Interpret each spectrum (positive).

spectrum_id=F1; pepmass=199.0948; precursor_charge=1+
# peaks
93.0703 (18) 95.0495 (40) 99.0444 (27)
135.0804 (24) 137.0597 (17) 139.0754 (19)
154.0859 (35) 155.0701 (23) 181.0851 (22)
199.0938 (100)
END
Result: Mass differences fit H2O to 181.0851. Low-mass fragments fit 135.0804 C9H11O+. Observed at 34 s.

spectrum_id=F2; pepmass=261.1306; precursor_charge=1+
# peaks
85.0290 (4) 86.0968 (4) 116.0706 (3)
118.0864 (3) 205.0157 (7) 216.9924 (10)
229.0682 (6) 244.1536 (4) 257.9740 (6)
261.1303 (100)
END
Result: Low-mass fragments fit 118.0864 C5H12NO2+, 116.0706 C5H10NO2+, 86.0968 C5H12N+. Observed at 35 s.

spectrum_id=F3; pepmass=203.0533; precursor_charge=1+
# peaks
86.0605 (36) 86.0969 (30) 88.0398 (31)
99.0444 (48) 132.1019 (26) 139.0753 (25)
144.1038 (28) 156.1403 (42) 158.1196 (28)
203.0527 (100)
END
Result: Tentative composition C7H8N4NaO2+. Another ion of the same compound would help confirm this. Much of the strong signal is not assigned to this ion. Observed at 35 s.

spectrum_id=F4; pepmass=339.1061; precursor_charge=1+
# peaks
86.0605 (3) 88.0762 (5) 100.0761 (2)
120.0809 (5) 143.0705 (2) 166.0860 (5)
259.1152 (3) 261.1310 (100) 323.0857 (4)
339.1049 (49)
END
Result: Tentative composition C14H20NaO8+. A better scan would help confirm this. Much of the strong signal is not assigned to this ion. Observed at 36 s.

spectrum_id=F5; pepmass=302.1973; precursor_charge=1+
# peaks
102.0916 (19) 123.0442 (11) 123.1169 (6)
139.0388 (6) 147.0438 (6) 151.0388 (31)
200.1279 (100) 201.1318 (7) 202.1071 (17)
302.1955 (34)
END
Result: Tentatively CC1(C)CC(OC(=O)CCC(=O)O)CC(C)(C)N1CCO (C15H27NO5, [M+H]+). A better scan would help confirm this. (p = 0.55). Observed at 36 s.
Structure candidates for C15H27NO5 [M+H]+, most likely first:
  CC1(C)CC(OC(=O)CCC(=O)O)CC(C)(C)N1CCO, p=0.55
  other, p=0.45

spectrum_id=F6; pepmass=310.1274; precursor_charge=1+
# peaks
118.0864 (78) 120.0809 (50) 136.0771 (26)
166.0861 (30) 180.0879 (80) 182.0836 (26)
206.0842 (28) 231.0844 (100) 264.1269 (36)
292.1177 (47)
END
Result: Mass differences fit H2O to 292.1177. The ion is C15H20NO6+. A better scan would help confirm this. Observed at 36 s.

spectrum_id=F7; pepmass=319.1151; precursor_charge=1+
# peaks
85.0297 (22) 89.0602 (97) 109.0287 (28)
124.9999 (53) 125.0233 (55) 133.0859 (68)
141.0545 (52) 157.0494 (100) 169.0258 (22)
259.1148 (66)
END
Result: Likely formula C10H23O9P ([M+H]+, ion C10H24O9P+). (p = 0.79). Observed at 37 s.
Structure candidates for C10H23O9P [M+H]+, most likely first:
  O=P(O)(O)OCCOCCOCCOCCOCCO (in silico), p=0.21
  other, p=0.79

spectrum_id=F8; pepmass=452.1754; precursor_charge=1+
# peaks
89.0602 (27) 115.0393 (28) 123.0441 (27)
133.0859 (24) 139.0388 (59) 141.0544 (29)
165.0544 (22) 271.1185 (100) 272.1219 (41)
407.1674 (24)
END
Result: [M+NH4]+ of C18H26O12; a weak lead is COc1cc(OC2OC(COC3OCC(O)(CO)C3O)C(O)C(O)C2O)ccc1O or something close to it. (p = 0.51). Observed at 37 s.

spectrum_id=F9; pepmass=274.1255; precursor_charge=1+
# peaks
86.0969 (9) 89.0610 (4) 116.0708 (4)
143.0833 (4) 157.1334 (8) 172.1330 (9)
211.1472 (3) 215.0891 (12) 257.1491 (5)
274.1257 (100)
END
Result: Low-mass fragments fit 116.0708 C5H10NO2+, 86.0969 C5H12N+. Observed at 37 s.

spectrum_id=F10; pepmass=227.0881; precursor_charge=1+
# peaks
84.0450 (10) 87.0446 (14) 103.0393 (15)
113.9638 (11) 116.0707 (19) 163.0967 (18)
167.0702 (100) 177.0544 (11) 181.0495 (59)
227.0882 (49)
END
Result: Tentative composition C9H16NaO5+. Another ion of the same compound would help confirm this. (p = 0.83). Observed at 38 s.

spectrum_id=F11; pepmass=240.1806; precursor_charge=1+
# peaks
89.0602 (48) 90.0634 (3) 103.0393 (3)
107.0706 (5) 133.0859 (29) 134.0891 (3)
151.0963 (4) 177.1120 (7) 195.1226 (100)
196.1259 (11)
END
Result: Mass differences fit C2H7N to 195.1226. Likely 3,6,9,12-Tetraoxatetradecan-1-ol, CCOCCOCCOCCOCCO (C10H22O5, [M+NH4]+). Class: Organooxygen compounds. (p = 0.73). Observed at 39 s.
Structure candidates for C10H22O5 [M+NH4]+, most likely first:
  3,6,9,12-Tetraoxatetradecan-1-ol, CCOCCOCCOCCOCCO, p=0.73
  other, p=0.27

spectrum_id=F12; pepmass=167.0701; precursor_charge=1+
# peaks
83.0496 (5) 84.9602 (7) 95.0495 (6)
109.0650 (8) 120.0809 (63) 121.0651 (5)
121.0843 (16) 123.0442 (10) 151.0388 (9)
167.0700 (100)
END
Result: Low-mass fragments fit 123.0442 C7H7O2+, 121.0651 C8H9O+, 109.0650 C7H9O+, 95.0495 C6H7O+, 83.0496 C5H7O+. Observed at 39 s.

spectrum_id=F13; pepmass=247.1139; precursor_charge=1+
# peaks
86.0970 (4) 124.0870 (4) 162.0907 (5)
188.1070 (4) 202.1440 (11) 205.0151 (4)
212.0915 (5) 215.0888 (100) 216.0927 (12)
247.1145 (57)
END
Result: Mass differences fit CH4O to 215.0888. Tentative composition C9H20NaO6+. A better scan would help confirm this. (p = 0.62). Observed at 39 s.

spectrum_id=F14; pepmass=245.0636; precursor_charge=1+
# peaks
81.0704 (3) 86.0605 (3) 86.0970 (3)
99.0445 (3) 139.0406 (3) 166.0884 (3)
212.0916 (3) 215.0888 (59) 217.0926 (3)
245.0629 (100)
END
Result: Low-mass fragments fit 86.0605 C4H8NO+, 81.0704 C6H9+. Observed at 41 s.

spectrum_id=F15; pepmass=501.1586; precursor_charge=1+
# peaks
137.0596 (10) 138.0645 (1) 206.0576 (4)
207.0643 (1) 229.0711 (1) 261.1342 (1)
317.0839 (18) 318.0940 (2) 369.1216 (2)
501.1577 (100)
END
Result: [M+Na]+ of C20H30O13; a weak lead is COc1cc(OC)c(OC2OC(COC3OCC(O)(CO)C3O)C(O)C(O)C2O)c(OC)c1 or something close to it. (p = 0.50). Observed at 41 s.

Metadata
Listed for the study as a whole: Homo sapiens, environmental samples
Acquired on: Orbitrap (Q-Exactive)
Preparation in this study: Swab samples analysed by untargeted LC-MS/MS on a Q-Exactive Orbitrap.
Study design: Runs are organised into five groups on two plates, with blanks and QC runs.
Material: swab
